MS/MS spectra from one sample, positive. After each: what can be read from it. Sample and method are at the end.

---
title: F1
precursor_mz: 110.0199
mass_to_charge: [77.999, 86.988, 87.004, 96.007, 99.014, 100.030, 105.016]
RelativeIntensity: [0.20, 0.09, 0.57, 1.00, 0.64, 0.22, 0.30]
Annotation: Likely magnesium adduct ion: MgC2H7O2Na+. This scan alone may not settle the call. Observed at 2.5 min.

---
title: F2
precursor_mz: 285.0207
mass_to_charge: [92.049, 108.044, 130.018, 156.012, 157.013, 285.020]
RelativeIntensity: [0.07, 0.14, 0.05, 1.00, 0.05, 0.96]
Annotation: [M+H]+ of C10H9ClN4O2S; best candidate, uncertain: Sulfachloropyridazine, Nc1ccc(S(=O)(=O)Nc2ccc(Cl)nn2)cc1. Class: Benzene and substituted derivatives. This scan alone may not settle the call. Observed at 2.3 min.
Ranked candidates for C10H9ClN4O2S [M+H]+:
  0.52 Sulfachloropyridazine, Nc1ccc(S(=O)(=O)Nc2ccc(Cl)nn2)cc1
  0.32 Sulfaclozine, Nc1ccc(S(=O)(=O)Nc2cncc(Cl)n2)cc1
  0.04 sulfachlorpyrazine, Nc1ccc(S(=O)(=O)Nc2cnc(Cl)cn2)cc1
  0.12 other
Peak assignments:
  m/z 92.049 C6H6N+ loss of C4H4ClN3O2S
  m/z 108.044 C6H6NO+ loss of C4H4ClN3OS
  m/z 156.012 C6H6NO2S+ loss of C4H4ClN3
  m/z 285.020 precursor

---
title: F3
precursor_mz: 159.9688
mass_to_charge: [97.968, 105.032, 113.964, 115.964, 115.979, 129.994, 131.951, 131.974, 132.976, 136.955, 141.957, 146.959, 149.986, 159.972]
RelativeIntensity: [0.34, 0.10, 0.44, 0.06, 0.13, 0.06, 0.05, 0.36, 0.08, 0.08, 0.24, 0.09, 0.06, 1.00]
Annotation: Reads as inorganic or metal-containing ion. Observed at 1.6 min.

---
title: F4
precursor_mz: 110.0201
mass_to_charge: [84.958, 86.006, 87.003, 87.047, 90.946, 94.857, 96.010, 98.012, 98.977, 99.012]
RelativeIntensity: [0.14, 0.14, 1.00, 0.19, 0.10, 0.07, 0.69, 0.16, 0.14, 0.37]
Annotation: Likely magnesium adduct ion: MgC2H4N3O+. This scan alone may not settle the call. Observed at 1.8 min.

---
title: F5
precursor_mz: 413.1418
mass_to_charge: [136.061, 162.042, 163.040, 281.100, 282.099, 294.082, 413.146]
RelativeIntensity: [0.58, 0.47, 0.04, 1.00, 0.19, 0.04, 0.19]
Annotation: [M+H]+ of C15H20N6O8; best candidate, uncertain: N6-Threonylcarbamoyladenosine, CC(O)C(NC(=O)Nc1ncnc2c1ncn2C1OC(CO)C(O)C1O)C(=O)O. Class: Purine nucleosides. Observed at 1.6 min.
Ranked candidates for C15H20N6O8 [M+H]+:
  0.62 N6-Threonylcarbamoyladenosine, CC(O)C(NC(=O)Nc1ncnc2c1ncn2C1OC(CO)C(O)C1O)C(=O)O
  0.38 other
Peak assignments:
  m/z 136.061 C4H10NO4+
  m/z 281.100 C10H13N6O4+ loss of C5H8O4
  m/z 282.099 C14H12N5O2+ loss of CH9NO6
  m/z 294.082 C11H12N5O5+ loss of C4H9NO3
  m/z 413.146 precursor

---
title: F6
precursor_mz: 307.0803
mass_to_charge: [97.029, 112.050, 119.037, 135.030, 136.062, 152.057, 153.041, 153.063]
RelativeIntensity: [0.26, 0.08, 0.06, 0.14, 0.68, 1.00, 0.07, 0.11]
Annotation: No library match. No confident formula. Fragments with one fitting formula: 136.062 C5H6N5+, 112.050 C4H6N3O+, 97.029 C5H5O2+. Observed at 1.2 min.

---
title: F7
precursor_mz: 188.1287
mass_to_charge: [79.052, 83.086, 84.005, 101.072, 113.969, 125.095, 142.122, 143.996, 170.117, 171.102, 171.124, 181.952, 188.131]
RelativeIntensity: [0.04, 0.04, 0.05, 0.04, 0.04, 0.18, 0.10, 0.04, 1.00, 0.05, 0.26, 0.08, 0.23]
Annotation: The ion is C9H18NO3+. This scan alone may not settle the call. Observed at 2.1 min.
Peak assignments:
  m/z 83.086 C6H11+ loss of C3H7NO3
  m/z 170.117 C9H16NO2+ loss of H2O
  m/z 171.102 C9H15O3+ loss of NH3

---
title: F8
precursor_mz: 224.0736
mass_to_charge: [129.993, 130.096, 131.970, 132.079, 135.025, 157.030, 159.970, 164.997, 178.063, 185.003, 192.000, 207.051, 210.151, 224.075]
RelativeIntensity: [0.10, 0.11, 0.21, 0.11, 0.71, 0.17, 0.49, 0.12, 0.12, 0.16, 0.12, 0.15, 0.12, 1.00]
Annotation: The ion is C11H14NO2S+. This scan alone may not settle the call. Some main peaks are unassigned, so the spectrum may be mixed. Observed at 2.0 min.

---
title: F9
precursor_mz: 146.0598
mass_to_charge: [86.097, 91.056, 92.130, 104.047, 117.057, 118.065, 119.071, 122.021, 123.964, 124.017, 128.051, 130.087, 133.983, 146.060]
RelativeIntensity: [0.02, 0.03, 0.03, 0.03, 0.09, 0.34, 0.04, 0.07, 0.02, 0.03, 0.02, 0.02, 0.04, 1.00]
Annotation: The ion is C9H8NO+. This scan alone may not settle the call. Observed at 1.3 min.
Peak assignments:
  m/z 117.057 C8H7N+•
  m/z 118.065 C8H8N+ loss of CO
  m/z 146.060 precursor

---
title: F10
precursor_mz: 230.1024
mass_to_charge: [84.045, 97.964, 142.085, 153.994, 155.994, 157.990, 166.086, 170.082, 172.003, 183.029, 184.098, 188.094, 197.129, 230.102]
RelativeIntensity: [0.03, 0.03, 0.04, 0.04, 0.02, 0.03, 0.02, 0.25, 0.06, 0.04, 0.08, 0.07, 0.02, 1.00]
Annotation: Ion formula probably C10H16NO5+. This scan alone may not settle the call. Observed at 1.8 min.

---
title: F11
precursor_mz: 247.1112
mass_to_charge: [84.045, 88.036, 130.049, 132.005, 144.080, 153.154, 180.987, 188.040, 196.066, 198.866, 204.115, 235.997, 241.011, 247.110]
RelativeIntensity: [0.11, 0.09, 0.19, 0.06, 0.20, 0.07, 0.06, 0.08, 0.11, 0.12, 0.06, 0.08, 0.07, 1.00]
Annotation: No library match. No confident formula. Fragments with one fitting formula: 130.049 C5H8NO3+, 84.045 C4H6NO+. Observed at 2.1 min.

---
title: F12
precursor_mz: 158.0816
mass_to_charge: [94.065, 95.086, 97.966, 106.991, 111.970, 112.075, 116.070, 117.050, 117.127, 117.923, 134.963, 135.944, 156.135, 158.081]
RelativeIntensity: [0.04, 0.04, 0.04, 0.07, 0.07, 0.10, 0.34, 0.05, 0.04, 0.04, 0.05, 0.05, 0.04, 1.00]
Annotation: Ion C7H12NO3+, likely [M+H]+ of C7H11NO3; structure open. Observed at 1.5 min.

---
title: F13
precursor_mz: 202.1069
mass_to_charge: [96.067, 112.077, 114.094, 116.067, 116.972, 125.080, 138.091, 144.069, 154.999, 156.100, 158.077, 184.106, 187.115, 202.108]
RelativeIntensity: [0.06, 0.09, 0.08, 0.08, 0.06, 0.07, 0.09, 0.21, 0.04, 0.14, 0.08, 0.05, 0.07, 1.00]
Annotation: The ion is C9H16NO4+. This scan alone may not settle the call. Observed at 1.8 min.

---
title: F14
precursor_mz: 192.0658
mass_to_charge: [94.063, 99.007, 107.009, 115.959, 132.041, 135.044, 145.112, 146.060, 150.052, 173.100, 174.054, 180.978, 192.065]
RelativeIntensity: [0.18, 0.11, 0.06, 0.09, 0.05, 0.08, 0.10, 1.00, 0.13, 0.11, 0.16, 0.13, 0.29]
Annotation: Ion formula probably C10H10NO3+. The call may need more than this one scan. Observed at 2.8 min.
Ranked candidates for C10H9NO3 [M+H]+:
  0.38 (2-oxo-2,3-dihydro-1H-indol-3-yl)acetic acid, O=C(O)CC1C(O)=Nc2ccccc21
  0.62 other
Peak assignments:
  m/z 99.007 C4H3O3+ loss of C6H7N
  m/z 135.044 C8H7O2+ loss of C2H3NO
  m/z 146.060 C9H8NO+ loss of CH2O2
  m/z 192.065 precursor

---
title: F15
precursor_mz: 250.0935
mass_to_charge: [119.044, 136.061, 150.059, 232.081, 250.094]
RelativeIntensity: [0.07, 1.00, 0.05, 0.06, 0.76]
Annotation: Ion formula probably C10H12N5O3+. Observed at 1.1 min.

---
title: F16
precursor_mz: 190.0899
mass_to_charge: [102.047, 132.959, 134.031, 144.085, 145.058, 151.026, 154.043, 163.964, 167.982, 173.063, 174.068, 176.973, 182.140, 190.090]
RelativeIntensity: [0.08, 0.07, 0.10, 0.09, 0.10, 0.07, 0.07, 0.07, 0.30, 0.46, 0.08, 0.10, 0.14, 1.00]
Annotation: The ion is C8H16NO2S+. This scan alone may not settle the call. Observed at 1.7 min.

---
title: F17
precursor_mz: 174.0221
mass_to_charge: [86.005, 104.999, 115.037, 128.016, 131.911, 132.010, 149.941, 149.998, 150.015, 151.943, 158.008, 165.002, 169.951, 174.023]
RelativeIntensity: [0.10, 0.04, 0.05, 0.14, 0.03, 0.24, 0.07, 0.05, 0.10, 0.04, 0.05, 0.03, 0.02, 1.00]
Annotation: The ion is C6H8NO3S+. This scan alone may not settle the call. Observed at 1.4 min.

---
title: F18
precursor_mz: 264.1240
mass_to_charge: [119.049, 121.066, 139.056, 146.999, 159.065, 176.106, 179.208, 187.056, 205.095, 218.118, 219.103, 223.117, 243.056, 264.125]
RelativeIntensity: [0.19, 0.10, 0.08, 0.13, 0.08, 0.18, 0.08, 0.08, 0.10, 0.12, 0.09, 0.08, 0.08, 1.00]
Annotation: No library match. No confident formula. Precursor loses CH3NO to 219.103, CH2O2 to 218.118. Fragments with one fitting formula: 121.066 C8H9O+. Observed at 2.7 min.

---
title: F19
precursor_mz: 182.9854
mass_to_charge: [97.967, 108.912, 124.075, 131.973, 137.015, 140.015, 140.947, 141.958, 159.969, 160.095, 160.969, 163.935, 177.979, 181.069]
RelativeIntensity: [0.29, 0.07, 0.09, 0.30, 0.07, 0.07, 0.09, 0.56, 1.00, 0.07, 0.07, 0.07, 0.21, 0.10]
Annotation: Reads as inorganic or metal-containing ion. Observed at 1.7 min.

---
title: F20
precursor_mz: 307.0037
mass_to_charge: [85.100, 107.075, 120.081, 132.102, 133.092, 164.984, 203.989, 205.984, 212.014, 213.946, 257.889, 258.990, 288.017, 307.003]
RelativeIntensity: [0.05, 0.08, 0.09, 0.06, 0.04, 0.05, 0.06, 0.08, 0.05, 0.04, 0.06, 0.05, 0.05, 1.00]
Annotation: The ion is C10H9ClN4NaO2S+. This ion alone may not settle the call. Observed at 2.3 min.

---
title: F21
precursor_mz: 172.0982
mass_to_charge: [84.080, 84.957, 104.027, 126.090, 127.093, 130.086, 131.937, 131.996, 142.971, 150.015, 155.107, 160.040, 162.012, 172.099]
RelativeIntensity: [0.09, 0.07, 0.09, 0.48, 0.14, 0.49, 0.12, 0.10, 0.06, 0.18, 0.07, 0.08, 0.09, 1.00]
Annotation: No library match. No confident formula. Fragments with one fitting formula: 130.086 C6H12NO2+. Observed at 1.9 min.

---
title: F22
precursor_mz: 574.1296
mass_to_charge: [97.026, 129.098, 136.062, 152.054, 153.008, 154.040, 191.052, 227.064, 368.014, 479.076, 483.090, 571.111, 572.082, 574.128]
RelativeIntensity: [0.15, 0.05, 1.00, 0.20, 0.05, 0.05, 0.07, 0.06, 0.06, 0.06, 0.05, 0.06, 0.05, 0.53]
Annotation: Ion C19H25N7O12P+, likely [M+H]+ of C19H24N7O12P; structure open. Observed at 1.2 min.
Ranked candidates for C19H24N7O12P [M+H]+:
  0.15 Nc1ncnc2c1ncn2C1OC(CO)C(OP(=O)(O)OCC2OC(n3ccc(=O)[nH]c3=O)C(O)C2O)C1O
  0.12 Nc1ncnc2c1ncn2C1OC(COP(=O)(O)OC2C(O)C(CO)OC2n2ccc(O)nc2=O)C(O)C1O
  0.10 Uridylyladenosine, Nc1ncnc2c1ncn2C1OC(COP(=O)(O)OC2C(CO)OC(n3ccc(=O)[nH]c3=O)C2O)C(O)C1O
  0.05 Nc1ncnc2c1ncn2C1OC(CC(OP(=O)(O)O)C2OC(n3ccc(=O)[nH]c3=O)C(O)C2O)C(O)C1O
  0.05 Nc1ncnc2c1ncn2C1OC(COCC2OC(n3ccc(=O)[nH]c3=O)C(O)C2O)C(O)C1OP(=O)(O)O
  0.53 other
Peak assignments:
  m/z 136.062 C5H6N5+
  m/z 483.090 C18H20N4O10P+ loss of CH5N3O2
  m/z 574.128 precursor

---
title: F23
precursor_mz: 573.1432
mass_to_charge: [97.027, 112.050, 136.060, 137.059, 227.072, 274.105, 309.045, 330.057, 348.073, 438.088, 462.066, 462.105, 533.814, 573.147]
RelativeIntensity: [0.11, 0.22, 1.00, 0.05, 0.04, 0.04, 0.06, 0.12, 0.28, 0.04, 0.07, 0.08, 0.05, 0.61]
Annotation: Ion C19H26N8O11P+, likely [M+H]+ of C19H25N8O11P; structure open. Observed at 1.1 min.
Ranked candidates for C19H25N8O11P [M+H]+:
  0.21 Nc1ccn(C2OC(COP(=O)(O)OC3C(O)C(CO)OC3n3cnc4c(N)ncnc43)C(O)C2O)c(=O)n1
  0.18 CpA, Nc1ccn(C2OC(CO)C(OP(=O)(O)OCC3OC(n4cnc5c(N)ncnc54)C(O)C3O)C2O)c(=O)n1
  0.10 Nc1ccn(C2OC(COP(=O)(O)OC3C(CO)OC(n4cnc5c(N)ncnc54)C3O)C(O)C2O)c(=O)n1
  0.06 Nc1ccn(C2OC(COP(=O)(O)C3(O)C(CO)OC(n4cnc5c(N)ncnc54)C3O)C(O)C2O)c(=O)n1
  0.04 Nc1ccn(C2OC(CO)C(C(OP(=O)(O)O)C3OC(n4cnc5c(N)ncnc54)C(O)C3O)C2O)c(=O)n1
  0.41 other
Peak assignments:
  m/z 97.027 C3H3N3O+•
  m/z 112.050 C4H6N3O+
  m/z 136.060 C4H10NO4+
  m/z 573.147 precursor

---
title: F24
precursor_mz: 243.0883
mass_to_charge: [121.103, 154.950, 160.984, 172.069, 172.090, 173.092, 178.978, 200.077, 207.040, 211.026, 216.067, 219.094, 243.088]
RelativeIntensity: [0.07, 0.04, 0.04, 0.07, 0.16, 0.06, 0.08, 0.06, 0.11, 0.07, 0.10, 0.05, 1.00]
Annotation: Ion formula probably C12H11N4O2+. Observed at 2.7 min.

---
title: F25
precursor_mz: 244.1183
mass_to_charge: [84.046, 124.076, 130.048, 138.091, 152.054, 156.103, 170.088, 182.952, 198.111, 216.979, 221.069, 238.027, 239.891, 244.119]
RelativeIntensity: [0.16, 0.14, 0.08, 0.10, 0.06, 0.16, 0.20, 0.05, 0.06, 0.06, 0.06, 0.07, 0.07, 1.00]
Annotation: Ion formula probably C11H18NO5+. This ion alone may not settle the call. Observed at 2.4 min.

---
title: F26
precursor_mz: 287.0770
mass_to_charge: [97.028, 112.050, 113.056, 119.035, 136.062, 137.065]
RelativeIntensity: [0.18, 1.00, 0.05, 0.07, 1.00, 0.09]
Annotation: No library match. No confident formula. Fragments with one fitting formula: 112.050 C4H6N3O+, 97.028 C5H5O2+. Observed at 1.1 min.

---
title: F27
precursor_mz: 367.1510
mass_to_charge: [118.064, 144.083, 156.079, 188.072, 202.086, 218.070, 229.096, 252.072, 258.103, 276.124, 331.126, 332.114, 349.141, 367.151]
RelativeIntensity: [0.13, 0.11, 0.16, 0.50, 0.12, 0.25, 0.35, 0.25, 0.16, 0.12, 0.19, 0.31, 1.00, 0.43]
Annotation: [M+H]+ of C17H22N2O7; probably 1-beta-D-Glucopyranosyl-L-tryptophan, NC(Cc1cn(C2OC(CO)C(O)C(O)C2O)c2ccccc12)C(=O)O or a near isomer. This scan alone may not settle the call. Observed at 1.3 min.
Ranked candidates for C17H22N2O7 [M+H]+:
  0.41 1-beta-D-Glucopyranosyl-L-tryptophan, NC(Cc1cn(C2OC(CO)C(O)C(O)C2O)c2ccccc12)C(=O)O
  0.08 Tryptophan 2-C-mannoside, NC(Cc1c(C2OC(CO)C(O)C(O)C2O)[nH]c2ccccc12)C(=O)O
  0.03 NC(Cc1c[nH]c2ccccc12)C(=O)OC1C(O)OC(CO)C(O)C1O
  0.48 other
Peak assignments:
  m/z 118.064 C8H8N+
  m/z 202.086 C12H12NO2+ loss of C5H11NO5
  m/z 229.096 C10H15NO5+•
  m/z 276.124 C15H18NO4+ loss of C2H5NO3
  m/z 332.114 C17H18NO6+ loss of H2O + NH3
  m/z 349.141 C17H21N2O6+ loss of H2O
  m/z 367.151 precursor

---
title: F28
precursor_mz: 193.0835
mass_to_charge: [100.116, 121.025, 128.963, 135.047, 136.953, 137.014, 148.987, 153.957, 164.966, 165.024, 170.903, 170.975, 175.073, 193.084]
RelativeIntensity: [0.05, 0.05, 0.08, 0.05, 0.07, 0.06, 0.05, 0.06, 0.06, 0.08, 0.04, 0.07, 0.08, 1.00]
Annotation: Ion formula probably C9H14NaO3+. This ion alone may not settle the call. Observed at 1.7 min.

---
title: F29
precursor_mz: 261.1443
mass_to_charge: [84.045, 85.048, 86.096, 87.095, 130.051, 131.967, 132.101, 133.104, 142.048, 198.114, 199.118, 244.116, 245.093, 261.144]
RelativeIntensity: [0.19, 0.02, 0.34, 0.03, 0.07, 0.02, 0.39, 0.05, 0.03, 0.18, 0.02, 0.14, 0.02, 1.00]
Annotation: [M+H]+ of C11H20N2O5; a weak lead is gamma-Glutamylleucine, CC(C)CC(NC(=O)CCC(N)C(=O)O)C(=O)O or something close to it. Class: Carboxylic acids and derivatives. This scan alone may not settle the call. Observed at 1.4 min.
Ranked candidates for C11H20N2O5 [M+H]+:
  0.35 gamma-Glutamylleucine, CC(C)CC(NC(=O)CCC(N)C(=O)O)C(=O)O
  0.22 gamma-Glu-Ile, CCC(C)C(NC(=O)CCC(N)C(=O)O)C(=O)O
  0.05 Glu-Leu, CC(C)CC(NC(=O)C(N)CCC(=O)O)C(=O)O
  0.03 2-[[(4S)-4-amino-4-carboxybutanoyl]amino]hexanoic acid, CCCCC(NC(=O)CCC(N)C(=O)O)C(=O)O
  0.35 other
Peak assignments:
  m/z 84.045 C4H6NO+ loss of C7H15NO4
  m/z 86.096 C5H12N+ loss of C6H9NO5
  m/z 130.051 C5H8NO3+ loss of C6H13NO2
  m/z 132.101 C6H14NO2+ loss of C5H7NO3
  m/z 261.144 precursor

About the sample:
Mass spectrometer: maXis
Run type: pooled QC
Dataset: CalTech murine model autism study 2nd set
